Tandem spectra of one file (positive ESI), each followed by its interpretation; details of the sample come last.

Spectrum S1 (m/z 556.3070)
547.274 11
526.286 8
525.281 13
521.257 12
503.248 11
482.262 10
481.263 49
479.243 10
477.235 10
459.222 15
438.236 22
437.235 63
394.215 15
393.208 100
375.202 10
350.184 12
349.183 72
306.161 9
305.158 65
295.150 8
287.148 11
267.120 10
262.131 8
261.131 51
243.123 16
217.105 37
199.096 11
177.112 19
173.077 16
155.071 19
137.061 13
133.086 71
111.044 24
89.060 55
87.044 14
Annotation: Low-mass fragments fit 89.060 C4H9O2+, 87.044 C4H7O2+. No confident formula. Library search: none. Retention time: 4.2 min.

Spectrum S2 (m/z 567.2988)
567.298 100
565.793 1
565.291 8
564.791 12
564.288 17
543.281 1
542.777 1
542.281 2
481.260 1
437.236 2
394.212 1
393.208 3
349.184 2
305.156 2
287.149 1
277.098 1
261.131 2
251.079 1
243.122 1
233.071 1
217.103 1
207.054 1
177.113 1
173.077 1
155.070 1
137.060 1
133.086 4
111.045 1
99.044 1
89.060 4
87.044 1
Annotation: Low-mass fragments fit 89.060 C4H9O2+, 87.044 C4H7O2+. No confident formula. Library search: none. Retention time: 4.2 min.

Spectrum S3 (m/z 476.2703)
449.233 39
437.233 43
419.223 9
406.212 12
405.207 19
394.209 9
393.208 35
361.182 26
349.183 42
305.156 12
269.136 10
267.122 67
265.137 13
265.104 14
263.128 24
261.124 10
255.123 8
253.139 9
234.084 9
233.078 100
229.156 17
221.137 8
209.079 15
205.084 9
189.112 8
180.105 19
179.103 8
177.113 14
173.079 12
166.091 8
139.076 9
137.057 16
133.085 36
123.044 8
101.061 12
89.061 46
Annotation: Tentative composition C20H38N5O8+. The call may need more than this one scan. Retention time: 4.2 min.
Peak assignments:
  m/z 406.212 C19H28N5O5+ (CH10O3 lost)
  m/z 349.183 C16H29O8+ (C4H9N5 lost)
  m/z 265.104 C9H17N2O7+
  m/z 261.124 C14H17N2O3+
  m/z 253.139 C9H21N2O6+
  m/z 233.078 C8H13N2O6+
  m/z 229.156 C11H21N2O3+
  m/z 179.103 C6H15N2O4+
  m/z 139.076 C8H11O2+
  m/z 101.061 C5H9O2+
  m/z 89.061 C4H9O2+

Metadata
Sample origin: Homo sapiens
Acquired on: maXis
Preparation in this study: Dry fecal swabs extracted with 90% ethanol, resuspended in 50% methanol; internal standards sulfonamides; C18 reverse-phase UHPLC, Bruker maXis Impact HD, positive ESI.
Study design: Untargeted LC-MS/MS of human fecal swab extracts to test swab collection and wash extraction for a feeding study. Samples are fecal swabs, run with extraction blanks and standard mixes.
Sample metadata: method: C18 RP-UHPLC, positive ESI, Bruker maXis Impact HD; material: feces (swab extract); extract: 90% ethanol, resuspended in 50% methanol
Study: feeding study
Repository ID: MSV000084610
